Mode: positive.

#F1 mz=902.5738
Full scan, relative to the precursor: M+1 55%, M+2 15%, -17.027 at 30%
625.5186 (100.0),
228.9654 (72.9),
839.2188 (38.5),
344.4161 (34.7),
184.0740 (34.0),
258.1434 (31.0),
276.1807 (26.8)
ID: Tentative composition C47H85NO13P+. It comes off at 385 s. CE 23.

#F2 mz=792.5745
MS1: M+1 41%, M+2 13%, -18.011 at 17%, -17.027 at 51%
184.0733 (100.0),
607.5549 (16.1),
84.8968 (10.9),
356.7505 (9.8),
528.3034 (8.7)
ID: Likely the lipid PC 34:1;O2 (C42H82NO10P, [M+H]+). Estimated probability 0.84. It comes off at 386 s. CE 23.
Fragment ions: m/z 184.0733 C5H15NO4P+

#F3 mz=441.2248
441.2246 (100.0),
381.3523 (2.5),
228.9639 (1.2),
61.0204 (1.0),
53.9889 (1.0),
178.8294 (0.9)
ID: Tentative composition C24H34NaO6+. This scan alone may not settle the call. The spectrum may be mixed. It comes off at 379 s. CE 23.

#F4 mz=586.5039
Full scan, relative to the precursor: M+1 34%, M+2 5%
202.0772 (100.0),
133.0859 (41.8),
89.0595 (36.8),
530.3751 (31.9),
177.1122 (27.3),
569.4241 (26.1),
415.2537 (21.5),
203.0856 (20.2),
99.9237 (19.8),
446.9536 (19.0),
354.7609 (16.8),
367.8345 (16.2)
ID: Tentative composition C34H68NO6+. This scan alone may not settle the call. It comes off at 376 s. CE 23.

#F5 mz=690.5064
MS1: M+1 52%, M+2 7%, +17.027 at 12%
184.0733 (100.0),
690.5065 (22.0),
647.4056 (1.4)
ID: C37H73NO8P+; most likely C37H72NO8P as [M+H]+. No structure assigned. Class: Glycerophospholipids. Estimated probability 0.85. It comes off at 388 s. CE 23.
Fragment ions: m/z 184.0733 C5H15NO4P+; m/z 690.5065 precursor

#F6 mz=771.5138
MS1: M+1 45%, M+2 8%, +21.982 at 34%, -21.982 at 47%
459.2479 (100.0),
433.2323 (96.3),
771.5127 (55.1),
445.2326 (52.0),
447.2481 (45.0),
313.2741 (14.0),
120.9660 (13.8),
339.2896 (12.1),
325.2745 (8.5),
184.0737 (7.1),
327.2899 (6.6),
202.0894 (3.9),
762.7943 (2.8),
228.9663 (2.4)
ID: Tentative composition C40H77NaO10P+. It comes off at 383 s. CE 23.
Fragment ions: m/z 313.2741 C19H37O3+; m/z 325.2745 C20H37O3+; m/z 327.2899 C20H39O3+; m/z 339.2896 C21H39O3+; m/z 433.2323 C19H39NaO7P+; m/z 445.2326 C20H39NaO7P+; m/z 447.2481 C20H41NaO7P+; m/z 459.2479 C21H41NaO7P+; m/z 771.5127 precursor

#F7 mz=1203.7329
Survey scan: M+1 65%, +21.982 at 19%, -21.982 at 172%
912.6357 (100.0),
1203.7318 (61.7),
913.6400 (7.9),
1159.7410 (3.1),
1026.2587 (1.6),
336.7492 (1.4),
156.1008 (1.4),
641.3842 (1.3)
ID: C59H108N2NaO21+; most likely C59H108N2O21 as [M+Na]+. No structure assigned. Class: Sphingolipids. Estimated probability 0.88. It comes off at 377 s. CE 23.
Candidates for C59H108N2O21 [M+Na]+, with the chance of each: GM3 d18:1/18:0, CCCCCCCCCCCCCC=CC(O)C(COC1OC(CO)C(OC2OC(CO)C(O)C(OC3(C(=O)O)CC(O)C(NC(C)=O)C(C(O)C(O)CO)O3)C2O)C(O)C1O)NC(=O)CCCCCCCCCCCCCCCCC 0.30; GM3 d20:1/16:0, CCCCCCCCCCCCCCCC=CC(O)C(COC1OC(CO)C(OC2OC(CO)C(O)C(OC3(C(=O)O)CC(O)C(NC(C)=O)C(C(O)C(O)CO)O3)C2O)C(O)C1O)NC(=O)CCCCCCCCCCCCCCC 0.06; CCCCC=CCCCCCCC(=O)NC(COC1OC(CO)C(OC2OC(CO)C(O)C(OC3(C(=O)O)CC(O)C(NC(C)=O)C(C(O)C(O)CO)O3)C2O)C(O)C1O)C(O)CCCCCCCCCCCCCCCCCCCC 0.05; CCCCCCCCCCCCC=CC(O)C(COC1OC(CO)C(OC2OC(CO)C(O)C(OC3(C(=O)O)CC(O)C(NC(C)=O)C(C(O)C(O)CO)O3)C2O)C(O)C1O)NC(=O)CCCCCCCCCCCCCCCCCC 0.04; CCCCCCCCCCCC=CC(O)C(COC1OC(CO)C(OC2OC(CO)C(O)C(OC3(C(=O)O)CC(O)C(NC(C)=O)C(C(O)C(O)CO)O3)C2O)C(O)C1O)NC(=O)CCCCCCCCCCCCCCCCCCC 0.04; none of these 0.51
Fragment ions: m/z 912.6357 C48H91NNaO13+; m/z 1203.7318 precursor

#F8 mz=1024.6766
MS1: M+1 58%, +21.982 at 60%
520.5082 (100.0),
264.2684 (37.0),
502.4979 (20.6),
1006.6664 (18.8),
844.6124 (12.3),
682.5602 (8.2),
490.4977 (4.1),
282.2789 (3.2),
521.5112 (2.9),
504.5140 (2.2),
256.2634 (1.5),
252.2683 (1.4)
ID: Ion formula C52H98NO18+; adduct and structure open. Much of the strong signal is not assigned to this ion. It comes off at 380 s. CE 23.

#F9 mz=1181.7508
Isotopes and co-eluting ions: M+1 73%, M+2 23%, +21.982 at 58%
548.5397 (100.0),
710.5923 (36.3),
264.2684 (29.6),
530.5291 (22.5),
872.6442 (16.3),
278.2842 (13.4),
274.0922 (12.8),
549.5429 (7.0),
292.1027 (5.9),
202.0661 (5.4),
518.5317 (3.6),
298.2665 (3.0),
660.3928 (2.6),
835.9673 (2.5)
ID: C59H109N2O21+; most likely C59H108N2O21 as [M+H]+. No structure assigned. Much of the strong signal is not assigned to this ion. It comes off at 376 s. CE 23.

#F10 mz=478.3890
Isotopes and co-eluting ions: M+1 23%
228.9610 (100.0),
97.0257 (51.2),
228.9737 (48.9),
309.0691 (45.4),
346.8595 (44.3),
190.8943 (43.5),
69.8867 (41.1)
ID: Tentative composition C29H52NO4+. This scan alone may not settle the call. Much of the strong signal is not assigned to this ion. It comes off at 375 s. CE 23.

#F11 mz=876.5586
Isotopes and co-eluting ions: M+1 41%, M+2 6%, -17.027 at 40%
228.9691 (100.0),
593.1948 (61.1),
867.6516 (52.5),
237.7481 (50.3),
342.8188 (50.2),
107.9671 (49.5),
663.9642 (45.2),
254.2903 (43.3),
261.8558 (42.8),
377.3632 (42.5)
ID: Tentative composition C45H83NO13P+. This scan alone may not settle the call. Much of the strong signal is not assigned to this ion. It comes off at 381 s. CE 23.

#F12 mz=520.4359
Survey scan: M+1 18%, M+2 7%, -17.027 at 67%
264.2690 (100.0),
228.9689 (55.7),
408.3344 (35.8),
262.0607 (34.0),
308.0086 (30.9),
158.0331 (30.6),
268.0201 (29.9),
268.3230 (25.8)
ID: Ion formula C32H58NO4+; adduct and structure open. This scan alone may not settle the call. Much of the strong signal is not assigned to this ion. It comes off at 384 s. CE 23.

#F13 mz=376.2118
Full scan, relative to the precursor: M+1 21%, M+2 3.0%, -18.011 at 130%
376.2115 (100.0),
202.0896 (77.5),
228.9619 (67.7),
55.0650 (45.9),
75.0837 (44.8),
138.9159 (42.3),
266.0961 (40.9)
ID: Tentative composition C21H30NO5+. This ion alone may not settle the call. Much of the strong signal is not assigned to this ion. It comes off at 384 s. CE 23.

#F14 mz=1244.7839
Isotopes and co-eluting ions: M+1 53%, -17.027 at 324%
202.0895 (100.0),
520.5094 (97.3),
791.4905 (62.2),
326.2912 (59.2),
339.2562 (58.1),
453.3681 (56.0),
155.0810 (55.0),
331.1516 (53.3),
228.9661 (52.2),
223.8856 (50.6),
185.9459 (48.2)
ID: Ion formula C60H114N3O23+; adduct and structure open. This ion alone may not settle the call. It comes off at 373 s. CE 23.

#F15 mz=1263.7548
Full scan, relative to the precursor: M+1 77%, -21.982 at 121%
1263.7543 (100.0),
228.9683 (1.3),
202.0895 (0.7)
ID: [M+Na]+ of C61H112N2O23; a weak lead is Gb4Cer d18:1/17:0, CCCCCCCCCCCCCC=CC(O)C(COC1OC(CO)C(OC2OC(CO)C(OC3OC(CO)C(O)C(OC4OC(CO)C(O)C(O)C4NC(C)=O)C3O)C(O)C2O)C(O)C1O)NC(=O)CCCCCCCCCCCCCCCC or something close to it. Class: Sphingolipids. This ion alone may not settle the call. Estimated probability 0.52. It comes off at 382 s. CE 23.

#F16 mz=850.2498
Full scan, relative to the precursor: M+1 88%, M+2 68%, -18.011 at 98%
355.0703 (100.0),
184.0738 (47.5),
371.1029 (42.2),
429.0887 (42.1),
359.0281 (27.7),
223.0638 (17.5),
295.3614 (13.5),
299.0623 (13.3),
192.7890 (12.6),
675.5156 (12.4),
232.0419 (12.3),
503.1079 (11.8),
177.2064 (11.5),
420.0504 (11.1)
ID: Reads as siloxane background ion. Estimated probability 0.95. It comes off at 375 s. CE 23.

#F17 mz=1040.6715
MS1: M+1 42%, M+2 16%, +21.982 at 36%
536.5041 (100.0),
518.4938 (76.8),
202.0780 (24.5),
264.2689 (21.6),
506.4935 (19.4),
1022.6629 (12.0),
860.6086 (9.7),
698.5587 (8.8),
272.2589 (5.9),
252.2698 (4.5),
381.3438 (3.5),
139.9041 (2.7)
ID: C52H98NO19+; most likely C52H97NO19 as [M+H]+. No structure assigned. Estimated probability 0.88. It comes off at 376 s. CE 23.
Fragment ions: m/z 202.0780 C16H10+•; m/z 264.2689 C18H34N+; m/z 272.2589 C16H34NO2+; m/z 506.4935 C33H64NO2+; m/z 518.4938 C34H64NO2+; m/z 860.6086 C46H86NO13+; m/z 1022.6629 C52H96NO18+ loss of H2O

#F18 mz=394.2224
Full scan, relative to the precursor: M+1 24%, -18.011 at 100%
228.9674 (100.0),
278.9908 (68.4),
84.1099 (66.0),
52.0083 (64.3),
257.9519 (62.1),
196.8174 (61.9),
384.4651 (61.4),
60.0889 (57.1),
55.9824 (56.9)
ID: Tentative composition C21H32NO6+. This scan alone may not settle the call. Much of the strong signal is not assigned to this ion. It comes off at 376 s. CE 23.

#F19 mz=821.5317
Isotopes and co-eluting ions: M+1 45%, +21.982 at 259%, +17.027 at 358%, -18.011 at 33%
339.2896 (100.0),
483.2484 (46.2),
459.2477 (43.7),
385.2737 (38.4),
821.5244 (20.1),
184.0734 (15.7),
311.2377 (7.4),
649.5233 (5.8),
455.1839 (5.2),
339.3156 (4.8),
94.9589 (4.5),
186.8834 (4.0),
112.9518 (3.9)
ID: C46H78O10P+; most likely C46H77O10P as [M+H]+. No structure assigned. Class: Glycerophospholipids. Estimated probability 0.79. It comes off at 374 s. CE 23.
Fragment ions: m/z 184.0734 C9H12O4+•; m/z 311.2377 C22H31O+; m/z 339.2896 C21H39O3+; m/z 385.2737 C25H37O3+; m/z 455.1839 C22H32O8P+; m/z 821.5244 precursor

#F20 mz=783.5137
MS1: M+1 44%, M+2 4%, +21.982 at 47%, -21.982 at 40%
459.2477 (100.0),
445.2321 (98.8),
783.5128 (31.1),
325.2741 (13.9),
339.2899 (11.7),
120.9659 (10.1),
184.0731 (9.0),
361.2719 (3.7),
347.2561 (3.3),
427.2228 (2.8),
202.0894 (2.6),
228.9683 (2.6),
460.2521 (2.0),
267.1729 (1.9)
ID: Tentative composition C41H77NaO10P+. It comes off at 377 s. CE 23.
Fragment ions: m/z 325.2741 C20H37O3+; m/z 339.2899 C21H39O3+; m/z 445.2321 C20H39NaO7P+; m/z 459.2477 C21H41NaO7P+; m/z 783.5128 precursor

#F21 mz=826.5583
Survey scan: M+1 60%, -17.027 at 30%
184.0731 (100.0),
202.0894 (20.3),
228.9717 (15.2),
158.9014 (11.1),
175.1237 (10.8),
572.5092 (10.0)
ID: Tentative composition C45H81NO10P+. Class: Glycerophospholipids. Estimated probability 0.63. It comes off at 378 s. CE 23.
Fragment ions: m/z 184.0731 C5H15NO4P+

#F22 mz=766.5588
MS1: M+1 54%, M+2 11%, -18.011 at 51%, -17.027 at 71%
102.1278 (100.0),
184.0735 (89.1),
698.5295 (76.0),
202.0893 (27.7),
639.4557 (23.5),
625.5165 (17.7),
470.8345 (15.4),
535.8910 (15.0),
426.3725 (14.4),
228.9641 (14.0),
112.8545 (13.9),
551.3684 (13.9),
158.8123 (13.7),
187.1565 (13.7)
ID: Tentative composition C40H81NO10P+. This scan alone may not settle the call. It comes off at 384 s. CE 23.

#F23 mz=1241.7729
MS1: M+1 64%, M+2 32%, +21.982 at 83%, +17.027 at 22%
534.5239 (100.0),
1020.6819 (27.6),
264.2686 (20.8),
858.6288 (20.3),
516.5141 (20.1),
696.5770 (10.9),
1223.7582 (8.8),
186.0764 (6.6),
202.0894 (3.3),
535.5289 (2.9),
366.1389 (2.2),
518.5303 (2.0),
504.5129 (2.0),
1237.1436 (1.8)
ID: Ion formula C61H113N2O23+; adduct and structure open. Much of the strong signal is not assigned to this ion. It comes off at 382 s. CE 23.

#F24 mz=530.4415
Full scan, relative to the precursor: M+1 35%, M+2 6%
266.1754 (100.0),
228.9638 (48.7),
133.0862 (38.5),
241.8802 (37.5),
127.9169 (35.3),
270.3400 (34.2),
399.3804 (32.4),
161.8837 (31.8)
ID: Ion formula C30H60NO6+; adduct and structure open. This scan alone may not settle the call. Much of the strong signal is not assigned to this ion. It comes off at 385 s. CE 23.

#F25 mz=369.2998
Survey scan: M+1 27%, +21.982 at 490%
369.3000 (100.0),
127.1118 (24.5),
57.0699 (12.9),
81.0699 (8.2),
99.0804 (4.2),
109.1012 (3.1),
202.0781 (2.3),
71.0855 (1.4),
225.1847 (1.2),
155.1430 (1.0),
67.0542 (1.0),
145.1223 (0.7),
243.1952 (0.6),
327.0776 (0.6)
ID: Tentative composition C22H41O4+. It comes off at 375 s. CE 23.
Fragment ions: m/z 57.0699 C4H9+; m/z 67.0542 C5H7+; m/z 71.0855 C5H11+; m/z 81.0699 C6H9+; m/z 99.0804 C6H11O+; m/z 109.1012 C8H13+; m/z 127.1118 C8H15O+; m/z 155.1430 C10H19O+; m/z 225.1847 C14H25O2+; m/z 369.3000 precursor

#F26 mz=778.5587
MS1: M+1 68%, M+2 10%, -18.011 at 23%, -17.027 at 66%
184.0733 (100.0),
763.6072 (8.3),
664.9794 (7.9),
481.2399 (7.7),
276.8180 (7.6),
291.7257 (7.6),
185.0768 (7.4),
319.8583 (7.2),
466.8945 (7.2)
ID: Tentative composition C41H81NO10P+. Class: Glycerophospholipids. Estimated probability 0.63. It comes off at 377 s. CE 23.
Fragment ions: m/z 184.0733 C5H15NO4P+

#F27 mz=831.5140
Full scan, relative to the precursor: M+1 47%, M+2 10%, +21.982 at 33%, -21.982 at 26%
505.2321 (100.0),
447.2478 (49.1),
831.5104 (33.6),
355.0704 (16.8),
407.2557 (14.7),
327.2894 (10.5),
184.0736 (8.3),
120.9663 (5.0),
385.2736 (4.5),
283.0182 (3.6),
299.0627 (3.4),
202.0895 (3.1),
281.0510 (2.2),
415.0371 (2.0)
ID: Tentative composition C45H77NaO10P+. Estimated probability 0.51. It comes off at 379 s. CE 23.
Fragment ions: m/z 327.2894 C20H39O3+; m/z 385.2736 C25H37O3+; m/z 447.2478 C20H41NaO7P+; m/z 505.2321 C25H39NaO7P+; m/z 831.5104 precursor

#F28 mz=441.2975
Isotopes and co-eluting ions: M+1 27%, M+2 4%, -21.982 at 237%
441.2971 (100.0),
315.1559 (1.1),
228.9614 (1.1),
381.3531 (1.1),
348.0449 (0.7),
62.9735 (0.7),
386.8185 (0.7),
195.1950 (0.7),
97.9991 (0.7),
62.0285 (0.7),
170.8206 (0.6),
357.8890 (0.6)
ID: Ion formula C26H42NaO4+; adduct and structure open. This ion alone may not settle the call. It comes off at 378 s. CE 23.

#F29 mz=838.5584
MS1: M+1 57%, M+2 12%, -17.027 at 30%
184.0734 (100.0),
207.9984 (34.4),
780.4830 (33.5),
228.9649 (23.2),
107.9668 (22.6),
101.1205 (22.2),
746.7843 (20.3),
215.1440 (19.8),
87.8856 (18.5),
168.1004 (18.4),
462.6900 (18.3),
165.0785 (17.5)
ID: Tentative composition C46H81NO10P+. Estimated probability 0.62. It comes off at 372 s. CE 23.
Fragment ions: m/z 165.0785 C9H11NO2+•; m/z 184.0734 C5H15NO4P+; m/z 215.1440 C15H19O+; m/z 780.4830 C42H71NO10P+ loss of C4H10

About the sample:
Organism or sample type: Homo sapiens
Instrument: Thermo Orbitrap Exploris 240
This injection: treatment: HCMV infection (TB40/E-GFP); material: cultured fibroblast cells; strain: HFF-hTERT fibroblasts; time: 48 hours post infection; sample source: Primary human fibroblast cells (HFF)
Title: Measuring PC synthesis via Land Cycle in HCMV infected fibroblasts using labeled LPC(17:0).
